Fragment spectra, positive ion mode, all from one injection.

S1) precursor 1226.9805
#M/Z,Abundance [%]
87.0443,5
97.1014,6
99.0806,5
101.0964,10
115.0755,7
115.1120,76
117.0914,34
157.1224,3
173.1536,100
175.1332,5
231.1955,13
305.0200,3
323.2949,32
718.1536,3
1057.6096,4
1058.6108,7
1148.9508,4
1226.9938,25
By mass alone: 173.1536 C10H21O2+, 117.0914 C6H13O2+, 115.1120 C7H15O+, 115.0755 C6H11O2+, 101.0964 C6H13O+, 97.1014 C7H13+. No confident formula. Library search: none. Elutes at 10.5 min.

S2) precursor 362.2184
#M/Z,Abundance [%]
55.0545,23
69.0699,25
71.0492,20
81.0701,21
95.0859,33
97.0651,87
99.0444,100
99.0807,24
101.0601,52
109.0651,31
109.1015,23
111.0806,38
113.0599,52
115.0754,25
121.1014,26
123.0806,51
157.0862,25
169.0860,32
Tentative composition C17H32NO7+. Elutes at 10.4 min.
Possible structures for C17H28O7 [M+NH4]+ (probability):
Monic acid A, CC(=CC(=O)O)CC1OCC(CC2OC2C(C)C(C)O)C(O)C1O, p=0.29
CC(=CC(=O)O)C(O)C1OCC(CC=CC(C)C(C)O)C(O)C1O, p=0.06
none of these, p=0.65
Assigned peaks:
55.0545 C4H7+
69.0699 C5H9+
71.0492 C4H7O+
81.0701 C6H9+
95.0859 C7H11+
97.0651 C6H9O+
99.0444 C5H7O2+
99.0807 C6H11O+
101.0601 C5H9O2+
109.0651 C7H9O+
109.1015 C8H13+
111.0806 C7H11O+
113.0599 C6H9O2+
115.0754 C6H11O2+
157.0862 C8H13O3+
169.0860 C9H13O3+

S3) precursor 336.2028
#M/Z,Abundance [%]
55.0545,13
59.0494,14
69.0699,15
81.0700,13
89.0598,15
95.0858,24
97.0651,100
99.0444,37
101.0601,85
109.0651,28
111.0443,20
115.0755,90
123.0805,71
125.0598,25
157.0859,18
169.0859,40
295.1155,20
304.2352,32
Likely formula C15H26O7 ([M+NH4]+, ion C15H30NO7+). Elutes at 10.5 min.
Assigned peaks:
55.0545 C4H7+
59.0494 C3H7O+
69.0699 C5H9+
81.0700 C6H9+
89.0598 C4H9O2+
95.0858 C7H11+
97.0651 C6H9O+
99.0444 C5H7O2+
101.0601 C5H9O2+
109.0651 C7H9O+
111.0443 C6H7O2+
115.0755 C6H11O2+
125.0598 C7H9O2+
157.0859 C8H13O3+
169.0859 C9H13O3+

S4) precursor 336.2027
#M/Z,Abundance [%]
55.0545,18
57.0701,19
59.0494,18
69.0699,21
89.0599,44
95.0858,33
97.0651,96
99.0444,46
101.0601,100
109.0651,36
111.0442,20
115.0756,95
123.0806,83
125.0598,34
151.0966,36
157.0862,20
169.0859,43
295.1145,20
Likely formula C15H26O7 ([M+NH4]+, ion C15H30NO7+). Elutes at 10.4 min.
Assigned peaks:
55.0545 C4H7+
57.0701 C4H9+
59.0494 C3H7O+
69.0699 C5H9+
89.0599 C4H9O2+
95.0858 C7H11+
97.0651 C6H9O+
99.0444 C5H7O2+
101.0601 C5H9O2+
109.0651 C7H9O+
111.0442 C6H7O2+
115.0756 C6H11O2+
125.0598 C7H9O2+
151.0966 C6H15O4+
157.0862 C8H13O3+
169.0859 C9H13O3+

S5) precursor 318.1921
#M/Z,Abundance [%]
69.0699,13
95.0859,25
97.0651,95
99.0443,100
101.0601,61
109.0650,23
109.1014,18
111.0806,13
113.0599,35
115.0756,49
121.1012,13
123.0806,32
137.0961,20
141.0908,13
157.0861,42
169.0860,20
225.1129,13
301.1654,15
Likely formula C15H24O6 ([M+NH4]+, ion C15H28NO6+). Elutes at 10.4 min.
Possible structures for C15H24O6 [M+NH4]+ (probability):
CC=COC1C(C2COC(C)(C)O2)OC2OC(C)(C)OC21, p=0.10
none of these, p=0.90
Assigned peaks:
69.0699 C5H9+
95.0859 C7H11+
97.0651 C6H9O+
99.0443 C5H7O2+
101.0601 C5H9O2+
109.0650 C7H9O+
109.1014 C8H13+
111.0806 C7H11O+
113.0599 C6H9O2+
115.0756 C6H11O2+
137.0961 C9H13O+
141.0908 C8H13O2+
157.0861 C8H13O3+
169.0860 C9H13O3+
225.1129 C12H17O4+ loss of C3H11NO2
301.1654 C15H25O6+ loss of NH3

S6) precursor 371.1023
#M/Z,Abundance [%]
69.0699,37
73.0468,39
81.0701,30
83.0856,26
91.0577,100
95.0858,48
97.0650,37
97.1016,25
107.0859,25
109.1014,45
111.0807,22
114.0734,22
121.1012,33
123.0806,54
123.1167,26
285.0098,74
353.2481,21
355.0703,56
By mass alone: 123.1167 C9H15+, 111.0807 C7H11O+, 109.1014 C8H13+, 107.0859 C8H11+, 97.1016 C7H13+, 97.0650 C6H9O+, 95.0858 C7H11+, 83.0856 C6H11+, 81.0701 C6H9+, 69.0699 C5H9+. No confident formula. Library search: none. Elutes at 10.5 min.

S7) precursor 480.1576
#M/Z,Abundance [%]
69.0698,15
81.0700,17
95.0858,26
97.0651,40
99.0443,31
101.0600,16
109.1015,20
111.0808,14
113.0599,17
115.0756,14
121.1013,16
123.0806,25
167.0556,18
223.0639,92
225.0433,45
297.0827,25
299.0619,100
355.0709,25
By mass alone: 115.0756 C6H11O2+, 113.0599 C6H9O2+, 111.0808 C7H11O+, 109.1015 C8H13+, 101.0600 C5H9O2+, 99.0443 C5H7O2+, 97.0651 C6H9O+, 95.0858 C7H11+, 81.0700 C6H9+, 69.0698 C5H9+. No confident formula. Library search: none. Elutes at 10.5 min.

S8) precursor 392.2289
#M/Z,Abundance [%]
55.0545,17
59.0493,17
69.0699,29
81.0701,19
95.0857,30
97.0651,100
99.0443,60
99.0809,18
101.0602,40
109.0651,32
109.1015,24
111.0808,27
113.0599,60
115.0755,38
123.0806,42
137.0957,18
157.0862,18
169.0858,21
Tentative composition C18H34NO8+. Elutes at 10.5 min.
Assigned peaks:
55.0545 C4H7+
59.0493 C3H7O+
69.0699 C5H9+
81.0701 C6H9+
95.0857 C7H11+
97.0651 C6H9O+
99.0443 C5H7O2+
99.0809 C6H11O+
101.0602 C5H9O2+
109.0651 C7H9O+
109.1015 C8H13+
111.0808 C7H11O+
113.0599 C6H9O2+
115.0755 C6H11O2+
137.0957 C9H13O+
157.0862 C8H13O3+
169.0858 C9H13O3+

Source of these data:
Source given for the study: environmental samples
MS platform: Q Exactive
Sample: setting: pier surface seawater; material: surface seawater dissolved organic matter; method: positive mode, MS2 DDA, Q Exactive; extract: solid phase extraction (PPL)
Data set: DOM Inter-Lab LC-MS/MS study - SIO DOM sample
